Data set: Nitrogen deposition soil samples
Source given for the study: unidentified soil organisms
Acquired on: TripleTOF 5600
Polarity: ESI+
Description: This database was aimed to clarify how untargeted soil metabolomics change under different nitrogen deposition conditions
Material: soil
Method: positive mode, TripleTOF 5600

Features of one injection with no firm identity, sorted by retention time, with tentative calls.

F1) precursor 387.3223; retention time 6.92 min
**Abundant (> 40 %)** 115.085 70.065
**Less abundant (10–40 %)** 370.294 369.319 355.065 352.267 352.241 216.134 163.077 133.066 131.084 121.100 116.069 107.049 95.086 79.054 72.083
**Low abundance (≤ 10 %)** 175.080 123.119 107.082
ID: Tentative composition C21H43N2O4+.

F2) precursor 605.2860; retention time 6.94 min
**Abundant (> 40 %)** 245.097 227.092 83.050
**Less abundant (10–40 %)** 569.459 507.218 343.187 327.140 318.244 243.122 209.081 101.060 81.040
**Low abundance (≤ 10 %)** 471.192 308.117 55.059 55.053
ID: Tentative formulas, best first: C32H46O9P+ 0.20. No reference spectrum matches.

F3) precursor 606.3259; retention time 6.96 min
**Abundant (> 40 %)** 296.262 293.140 [C16H21O5+] 223.094 209.085
**Less abundant (10–40 %)** 318.236 311.226 293.211 [C18H29O3+] 293.155 [C20H21O2+] 193.089 191.073 179.078 127.113 [C8H15O+]
**Low abundance (≤ 10 %)** 325.166 [C17H25O6+] 318.251 261.094 [C18H13O2+] 227.102 179.070 [C10H11O3+] 161.056 149.028 85.065 [C5H9O+] 83.052 81.070 [C6H9+]
ID: The ion is C32H48NO10+. This scan alone may not settle the call.
